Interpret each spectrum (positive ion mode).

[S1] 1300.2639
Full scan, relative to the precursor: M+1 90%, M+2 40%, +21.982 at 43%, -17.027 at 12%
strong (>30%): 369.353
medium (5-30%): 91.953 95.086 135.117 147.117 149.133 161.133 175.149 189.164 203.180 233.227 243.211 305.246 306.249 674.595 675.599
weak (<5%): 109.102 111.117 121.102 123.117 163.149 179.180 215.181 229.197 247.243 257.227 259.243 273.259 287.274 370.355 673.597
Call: Low-mass fragments fit 161.133 C12H17+, 149.133 C11H17+, 147.117 C11H15+, 135.117 C10H15+, 95.086 C7H11+. RT 1320 s. Collision energy 27.5.

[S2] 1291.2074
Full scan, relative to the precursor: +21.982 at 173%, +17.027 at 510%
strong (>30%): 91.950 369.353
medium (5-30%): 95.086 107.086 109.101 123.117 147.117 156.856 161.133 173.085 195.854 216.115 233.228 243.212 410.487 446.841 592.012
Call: Low-mass fragments fit 161.133 C12H17+, 147.117 C11H15+, 123.117 C9H15+, 109.101 C8H13+, 107.086 C8H11+, 95.086 C7H11+. RT 1324 s. Collision energy 27.5.

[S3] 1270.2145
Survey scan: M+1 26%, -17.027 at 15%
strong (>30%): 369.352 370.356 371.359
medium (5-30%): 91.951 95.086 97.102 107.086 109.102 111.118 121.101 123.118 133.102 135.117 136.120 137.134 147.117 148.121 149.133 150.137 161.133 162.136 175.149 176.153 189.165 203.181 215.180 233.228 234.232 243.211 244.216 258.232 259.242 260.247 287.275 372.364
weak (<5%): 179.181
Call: Low-mass fragments fit 161.133 C12H17+, 149.133 C11H17+, 147.117 C11H15+, 137.134 C10H17+, 135.117 C10H15+, 133.102 C10H13+, 123.118 C9H15+, 121.101 C9H13+, 111.118 C8H15+, 109.102 C8H13+, 107.086 C8H11+, 97.102 C7H13+, 95.086 C7H11+. RT 1320 s. Collision energy 27.5.

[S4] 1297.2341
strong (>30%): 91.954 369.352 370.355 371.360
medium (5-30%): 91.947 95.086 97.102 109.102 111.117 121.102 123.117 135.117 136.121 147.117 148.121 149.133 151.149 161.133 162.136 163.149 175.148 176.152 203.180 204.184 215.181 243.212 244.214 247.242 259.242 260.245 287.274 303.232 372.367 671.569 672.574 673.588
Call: Low-mass fragments fit 163.149 C12H19+, 151.149 C11H19+, 149.133 C11H17+, 147.117 C11H15+, 135.117 C10H15+, 123.117 C9H15+, 121.102 C9H13+, 111.117 C8H15+, 109.102 C8H13+, 97.102 C7H13+, 95.086 C7H11+. RT 1321 s. Collision energy 27.5.

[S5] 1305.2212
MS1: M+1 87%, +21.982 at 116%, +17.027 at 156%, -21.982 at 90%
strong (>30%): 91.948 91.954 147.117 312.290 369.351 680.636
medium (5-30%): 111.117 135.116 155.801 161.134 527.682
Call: Low-mass fragments fit 161.134 C12H17+, 111.117 C8H15+. RT 1326 s. Collision energy 27.5.

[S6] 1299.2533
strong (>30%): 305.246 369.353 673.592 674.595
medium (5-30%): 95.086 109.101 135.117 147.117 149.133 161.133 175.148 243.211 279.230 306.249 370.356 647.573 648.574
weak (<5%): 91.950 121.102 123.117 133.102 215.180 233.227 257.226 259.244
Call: Low-mass fragments fit 161.133 C12H17+, 149.133 C11H17+, 147.117 C11H15+, 135.117 C10H15+, 109.101 C8H13+, 95.086 C7H11+. The spectrum may be mixed. RT 1318 s. Collision energy 27.5.

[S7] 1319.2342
strong (>30%): 369.353 [C27H45+]
medium (5-30%): 91.952 95.086 [C7H11+] 109.102 [C8H13+] 135.117 [C10H15+] 147.117 [C11H15+] 149.133 [C11H17+] 161.133 [C12H17+] 175.149 [C13H19+] 189.165 [C14H21+] 243.212 [C18H27+]
weak (<5%): 121.102 [C9H13+] 123.117 133.102 [C10H13+] 203.180 [C15H23+] 205.196 215.181 229.196 [C17H25+] 233.227 [C17H29+] 247.243 [C18H31+] 259.243 287.274 [C21H35+]
Call: Best ion formula, uncertain: C90H160NO4+. This ion alone may not settle the call. Estimated probability 0.68. RT 1320 s. Collision energy 27.5.

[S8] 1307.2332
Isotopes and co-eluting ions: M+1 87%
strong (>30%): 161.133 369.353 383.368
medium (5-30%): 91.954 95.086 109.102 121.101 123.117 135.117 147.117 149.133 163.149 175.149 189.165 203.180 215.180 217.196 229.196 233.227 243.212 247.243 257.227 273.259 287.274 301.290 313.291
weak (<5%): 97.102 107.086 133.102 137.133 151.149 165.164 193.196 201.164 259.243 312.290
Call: Low-mass fragments fit 163.149 C12H19+, 161.133 C12H17+, 149.133 C11H17+, 147.117 C11H15+, 135.117 C10H15+, 123.117 C9H15+, 121.101 C9H13+, 109.102 C8H13+, 95.086 C7H11+. RT 1323 s. Collision energy 27.5.

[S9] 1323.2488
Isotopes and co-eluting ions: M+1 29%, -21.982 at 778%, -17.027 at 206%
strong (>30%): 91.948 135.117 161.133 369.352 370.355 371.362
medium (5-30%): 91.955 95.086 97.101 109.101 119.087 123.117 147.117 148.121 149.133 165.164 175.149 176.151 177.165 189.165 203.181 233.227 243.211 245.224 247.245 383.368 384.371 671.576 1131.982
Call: Low-mass fragments fit 161.133 C12H17+, 149.133 C11H17+, 147.117 C11H15+, 135.117 C10H15+, 123.117 C9H15+, 119.087 C9H11+, 109.101 C8H13+, 97.101 C7H13+, 95.086 C7H11+. RT 1321 s. Collision energy 27.5.

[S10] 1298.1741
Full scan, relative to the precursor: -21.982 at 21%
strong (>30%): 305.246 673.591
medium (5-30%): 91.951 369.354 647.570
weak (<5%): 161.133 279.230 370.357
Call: Ion formula C90H153O4+; adduct and structure open. This ion alone may not settle the call. Much of the strong signal is not assigned to this ion. RT 1323 s. Collision energy 27.5.

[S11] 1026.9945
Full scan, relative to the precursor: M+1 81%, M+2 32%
strong (>30%): 91.952 147.117 [C11H15+] 161.132 [C12H17+] 369.352 [C27H45+]
medium (5-30%): 81.070 [C6H9+] 83.085 [C6H11+] 95.086 [C7H11+] 97.101 [C7H13+] 107.086 [C8H11+] 109.102 [C8H13+] 119.086 [C9H11+] 121.101 [C9H13+] 123.117 [C9H15+] 135.117 [C10H15+] 149.133 [C11H17+] 163.149 [C12H19+] 222.817 227.150 229.195 [C17H25+] 243.213 [C18H27+] 256.171 [C17H22NO+] 259.243 [C19H31+] 376.898 445.135 555.689 601.509 827.027 954.710 964.361
Call: Best ion formula, uncertain: C71H128NO2+. Estimated probability 0.60. RT 1321 s. Collision energy 27.5.

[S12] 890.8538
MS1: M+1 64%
strong (>30%): 71.086 [C5H11+] 85.102 [C6H13+] 91.954
medium (5-30%): 81.070 [C6H9+] 95.086 [C7H11+] 116.010 174.186 [C10H24NO+] 190.036 231.208 291.828 453.315 525.565 [C35H73O2+] 593.581
Call: Best ion formula, uncertain: C57H112NO5+. RT 1323 s. Collision energy 27.5.

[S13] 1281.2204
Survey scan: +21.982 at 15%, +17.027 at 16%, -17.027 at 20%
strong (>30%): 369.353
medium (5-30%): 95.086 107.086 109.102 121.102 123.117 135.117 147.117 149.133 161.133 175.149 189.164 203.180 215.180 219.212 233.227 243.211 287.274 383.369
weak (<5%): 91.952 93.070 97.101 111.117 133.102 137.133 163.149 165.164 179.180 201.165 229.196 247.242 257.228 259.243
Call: Low-mass fragments fit 161.133 C12H17+, 149.133 C11H17+, 147.117 C11H15+, 135.117 C10H15+, 123.117 C9H15+, 121.102 C9H13+, 109.102 C8H13+, 107.086 C8H11+, 95.086 C7H11+. RT 1323 s. Collision energy 27.5.

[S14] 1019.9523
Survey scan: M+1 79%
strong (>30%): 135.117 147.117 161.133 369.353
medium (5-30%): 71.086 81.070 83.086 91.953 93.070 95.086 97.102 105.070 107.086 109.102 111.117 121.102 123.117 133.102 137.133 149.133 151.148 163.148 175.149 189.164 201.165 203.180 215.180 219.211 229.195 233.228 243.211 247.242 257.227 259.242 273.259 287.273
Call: Low-mass fragments fit 163.148 C12H19+, 161.133 C12H17+, 151.148 C11H19+, 149.133 C11H17+, 147.117 C11H15+, 135.117 C10H15+, 133.102 C10H13+, 123.117 C9H15+, 121.102 C9H13+, 111.117 C8H15+, 109.102 C8H13+, 107.086 C8H11+, 105.070 C8H9+, 97.102 C7H13+, 95.086 C7H11+, 93.070 C7H9+, 83.086 C6H11+, 81.070 C6H9+, 71.086 C5H11+. RT 1320 s. Collision energy 27.5.

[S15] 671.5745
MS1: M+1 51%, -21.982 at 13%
strong (>30%): 57.070 [C4H9+] 69.070 [C5H9+] 71.086 [C5H11+] 83.086 [C6H11+] 91.949 91.955 97.102 [C7H13+] 111.117 [C8H15+] 303.230 [C18H32NaO2+] 671.572 [precursor]
medium (5-30%): 81.070 [C6H9+] 85.102 [C6H13+] 95.086 [C7H11+] 109.102 [C8H13+] 112.078 123.118 [C9H15+] 125.133 [C9H17+] 135.118 [C10H15+] 147.919 163.150 [C12H19+] 221.272
Call: Probably CE 18:2, C45H76O2, as [M+Na]+. This ion alone may not settle the call. Estimated probability 0.83. RT 1327 s. Collision energy 27.5.

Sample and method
Acquired on: Thermo Q Exactive Orbitrap
Run type: pooled QC
Run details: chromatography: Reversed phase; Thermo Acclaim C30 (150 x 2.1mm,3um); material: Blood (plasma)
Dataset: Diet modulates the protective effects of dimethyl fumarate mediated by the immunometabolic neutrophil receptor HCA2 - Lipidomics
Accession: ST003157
